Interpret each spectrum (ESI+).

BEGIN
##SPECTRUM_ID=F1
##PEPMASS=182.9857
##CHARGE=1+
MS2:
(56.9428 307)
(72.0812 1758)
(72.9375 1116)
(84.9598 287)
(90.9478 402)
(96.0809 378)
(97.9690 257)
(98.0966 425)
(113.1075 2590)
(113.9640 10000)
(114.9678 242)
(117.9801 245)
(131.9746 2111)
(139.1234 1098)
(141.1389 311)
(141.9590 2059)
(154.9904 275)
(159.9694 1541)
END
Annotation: Likely inorganic or metal-containing ion. Confidence 0.80. It comes off at 4.4 min.

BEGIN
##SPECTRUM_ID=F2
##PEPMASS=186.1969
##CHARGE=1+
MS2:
(70.0655 1661) C4H8N+
(72.0811 10000) C4H10N+
(84.9599 4104)
(98.0967 5059) C6H12N+ (C4H12N2 lost)
(100.1122 4277) C6H14N+ (C4H10N2 lost)
(114.0916 2837)
(115.1234 3601) C6H15N2+ (C4H9N lost)
(116.1072 2729)
(116.9521 1661)
(118.9677 1694)
(119.9755 4316)
(141.1390 5601) C8H17N2+ (C2H7N lost)
(143.1546 1580) C8H19N2+ (C2H5N lost)
(144.1386 2435)
(146.0307 1304)
(163.9652 1666)
(169.1701 2162) C10H21N2+ (NH3 lost)
(186.1970 1886) C10H24N3+ precursor
END
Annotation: Likely formula C10H23N3 ([M+H]+, ion C10H24N3+). Confidence 0.83. It comes off at 4.2 min.

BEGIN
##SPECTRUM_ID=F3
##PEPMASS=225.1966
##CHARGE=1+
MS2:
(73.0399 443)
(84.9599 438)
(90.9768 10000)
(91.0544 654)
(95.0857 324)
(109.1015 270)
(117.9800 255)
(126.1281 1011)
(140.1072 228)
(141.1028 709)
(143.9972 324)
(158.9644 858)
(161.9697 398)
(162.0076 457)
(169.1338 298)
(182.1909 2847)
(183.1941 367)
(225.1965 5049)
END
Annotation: Composition C13H25N2O+; not identified further. This scan alone may not settle the call. Some main peaks are unassigned, so the spectrum may be mixed. It comes off at 4.5 min.

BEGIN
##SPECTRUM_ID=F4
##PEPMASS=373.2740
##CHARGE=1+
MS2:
(74.0968 1001)
(90.9768 5869)
(91.8905 876)
(91.8929 806)
(109.1014 1030) C8H13+
(119.0859 1035) C9H11+
(147.1172 795) C11H15+
(158.9641 913)
(159.1171 1324) C12H15+
(183.1177 1120) C14H15+
(199.1487 1006) C15H19+
(213.1644 1238) C16H21+
(227.1794 1576) C17H23+
(241.1957 768) C18H25+
(247.1695 823) C16H23O2+
(355.2635 10000) C24H35O2+ (H2O lost)
(356.2669 2944)
(373.2740 1606) C24H37O3+ precursor
END
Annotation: Likely formula C24H36O3 ([M+H]+, ion C24H37O3+). Class: Steroids and steroid derivatives. Confidence 0.79. It comes off at 4.3 min.

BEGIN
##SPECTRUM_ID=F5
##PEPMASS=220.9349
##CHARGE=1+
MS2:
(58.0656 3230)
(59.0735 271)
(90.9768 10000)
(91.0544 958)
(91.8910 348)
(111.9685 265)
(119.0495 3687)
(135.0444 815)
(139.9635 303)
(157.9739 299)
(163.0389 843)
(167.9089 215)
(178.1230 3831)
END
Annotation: Not annotated. It comes off at 4.4 min.

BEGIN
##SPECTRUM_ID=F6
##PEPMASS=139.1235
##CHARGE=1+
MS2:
(56.9428 206)
(56.9654 579)
(70.0655 627) C4H8N+ (C4H7N lost)
(72.0811 279) C4H10N+ (C4H5N lost)
(72.9375 224)
(74.0968 939) C4H12N+ (C4H3N lost)
(96.0809 357) C6H10N+ (C2H5N lost)
(97.0762 922) C5H9N2+ (C3H6 lost)
(98.0966 841) C6H12N+ (C2H3N lost)
(111.0552 200)
(111.0919 662) C6H11N2+ (C2H4 lost)
(111.9686 238)
(112.0998 293)
(113.9640 516)
(116.9722 458)
(124.1124 202)
(125.1076 213) C7H13N2+ (CH2 lost)
(139.1234 10000) C8H15N2+ precursor
END
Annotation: Tentative composition C8H15N2+. This scan alone may not settle the call. Confidence 0.72. It comes off at 4.2 min.

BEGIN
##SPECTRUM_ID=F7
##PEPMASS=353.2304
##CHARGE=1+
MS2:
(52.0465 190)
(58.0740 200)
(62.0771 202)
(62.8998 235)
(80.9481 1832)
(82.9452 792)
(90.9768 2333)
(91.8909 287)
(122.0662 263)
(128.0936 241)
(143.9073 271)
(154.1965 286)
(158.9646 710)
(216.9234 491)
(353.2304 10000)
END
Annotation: Tentative composition C18H34NaO5+. This scan alone may not settle the call. It comes off at 4.5 min.

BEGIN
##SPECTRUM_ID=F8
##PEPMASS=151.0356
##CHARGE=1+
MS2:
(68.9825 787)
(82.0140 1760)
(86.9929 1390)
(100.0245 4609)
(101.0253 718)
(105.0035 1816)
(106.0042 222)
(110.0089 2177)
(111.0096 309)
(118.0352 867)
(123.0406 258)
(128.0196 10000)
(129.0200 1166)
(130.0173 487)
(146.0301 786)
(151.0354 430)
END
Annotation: Probably not a sample metabolite as such: magnesium adduct ion, MgC5H7N2O2+. Confidence 0.79. It comes off at 4.4 min.

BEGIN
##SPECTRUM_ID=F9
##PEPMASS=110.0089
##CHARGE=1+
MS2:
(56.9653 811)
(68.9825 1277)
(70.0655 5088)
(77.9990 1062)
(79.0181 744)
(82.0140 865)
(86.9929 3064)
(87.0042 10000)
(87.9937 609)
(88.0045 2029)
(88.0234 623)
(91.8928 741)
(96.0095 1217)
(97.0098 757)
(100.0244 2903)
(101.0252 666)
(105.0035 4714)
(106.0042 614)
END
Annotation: Probably not a sample metabolite as such: magnesium adduct ion, MgC3H4NO2+. Confidence 0.94. It comes off at 4.3 min.

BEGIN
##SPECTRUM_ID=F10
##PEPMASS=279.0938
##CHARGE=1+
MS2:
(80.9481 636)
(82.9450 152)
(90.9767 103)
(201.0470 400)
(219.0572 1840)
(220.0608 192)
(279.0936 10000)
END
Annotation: Tentative composition C18H16OP+. It comes off at 4.2 min.

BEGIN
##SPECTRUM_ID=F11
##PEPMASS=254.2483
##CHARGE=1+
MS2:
(55.0548 1094) C4H7+
(57.0704 806) C4H9+
(60.0449 2646) C2H6NO+
(69.0704 3633) C5H9+
(71.0495 903) C4H7O+
(71.0860 980) C5H11+
(83.0858 3240) C6H11+
(84.9601 1197)
(91.8919 797)
(97.1015 2206) C7H13+
(111.1171 1803) C8H15+
(128.9541 922)
(137.0965 1584) C9H13O+
(158.9281 1277)
(212.2376 5342) C14H30N+ (C2H2O lost)
(213.2411 1368)
(232.9284 2073)
(254.2482 10000) C16H32NO+ precursor
END
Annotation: Likely formula C16H31NO ([M+H]+, ion C16H32NO+). Confidence 0.88. It comes off at 4.4 min.
Candidates for C16H31NO [M+H]+, with the chance of each: N-[(E)-tetradec-2-enyl]acetamide, CCCCCCCCCCCC=CCNC(C)=O, p=22% | something else, p=78%

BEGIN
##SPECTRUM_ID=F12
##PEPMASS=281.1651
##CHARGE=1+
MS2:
(82.9451 1501)
(90.9768 508)
(91.8916 406)
(122.0966 406) C8H12N+
(135.0807 335) C9H11O+
(146.0604 1177) C9H8NO+
(147.0682 731) C9H9NO+•
(154.1591 395)
(188.1072 1166) C12H14NO+ (C6H7N lost)
(189.1153 522)
(216.9504 439)
(224.0948 674)
(225.1026 7031) C14H13N2O+ (C4H8 lost)
(226.1057 872)
(238.1103 2284) C15H14N2O+•
(239.1182 4158) C15H15N2O+ (C3H6 lost)
(240.1212 530)
(281.1652 10000) C18H21N2O+ precursor
END
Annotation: Tentative composition C18H21N2O+. Confidence 0.73. It comes off at 4.5 min.

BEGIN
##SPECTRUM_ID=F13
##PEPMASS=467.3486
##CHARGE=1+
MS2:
(64.9778 745)
(76.0396 2698) C2H6NO2+
(80.9480 606)
(107.0858 622) C8H11+
(135.1172 1049) C10H15+
(147.1171 1059) C11H15+
(149.1329 693) C11H17+
(158.0815 1738) C7H12NO3+
(175.1485 1213) C13H19+
(189.1643 956) C14H21+
(201.1645 1460) C15H21+
(215.1798 1114) C16H23+
(321.2583 1699) C24H33+
(339.2686 2573) C24H35O+
(340.2722 612)
(414.3008 10000) C26H40NO3+ (2 H2O + NH3 lost)
(415.3048 2800)
(432.3112 2271) C26H42NO4+ (H2O + NH3 lost)
END
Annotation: [M+NH4]+ of C26H43NO5; probably Glycoursodeoxycholic acid, CC(CCC(=O)NCC(=O)O)C1CCC2C3C(O)CC4CC(O)CCC4(C)C3CCC12C or a near isomer. Class: Steroids and steroid derivatives. Confidence 0.82. It comes off at 4.4 min.

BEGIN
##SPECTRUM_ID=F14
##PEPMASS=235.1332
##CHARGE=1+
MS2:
(57.0704 300)
(71.0496 367)
(85.0651 427) C5H9O+
(86.0966 494)
(90.9768 304)
(107.0494 4502) C7H7O+
(108.0527 298)
(113.0601 525) C6H9O2+
(133.0651 483) C9H9O+
(135.0808 10000) C9H11O+
(136.0844 801)
(147.0809 979) C10H11O+ (C4H8O2 lost)
(149.0598 377)
(152.9476 498)
(165.0914 428) C10H13O2+ (C4H6O lost)
(175.1122 2466) C12H15O+ (C2H4O2 lost)
(176.1154 300)
(191.1079 299)
END
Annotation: Likely formula C14H18O3 ([M+H]+, ion C14H19O3+). Confidence 0.82. It comes off at 4.5 min.

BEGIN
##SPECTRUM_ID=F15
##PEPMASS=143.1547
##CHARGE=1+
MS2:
(55.0548 246)
(62.9296 392)
(72.0811 2700) C4H10N+ (C4H9N lost)
(79.0181 463)
(84.9599 5039)
(85.0762 783) C4H9N2+ (C4H10 lost)
(86.0966 320)
(98.0966 300)
(100.1122 10000) C6H14N+ (C2H5N lost)
(101.0711 325)
(101.1157 632)
(102.9705 627)
(103.9557 649)
(113.1073 276)
(114.1154 9609)
(115.1188 585)
(121.9665 3076)
(143.1547 1637) C8H19N2+ precursor
END
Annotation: Likely formula C8H18N2 ([M+H]+, ion C8H19N2+). Confidence 0.75. It comes off at 4.3 min.

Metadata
Source: Homo sapiens
Mass spectrometer: Q Exactive
Material: serum
Title: U19 T1000 Serum Untargeted Metabolomics
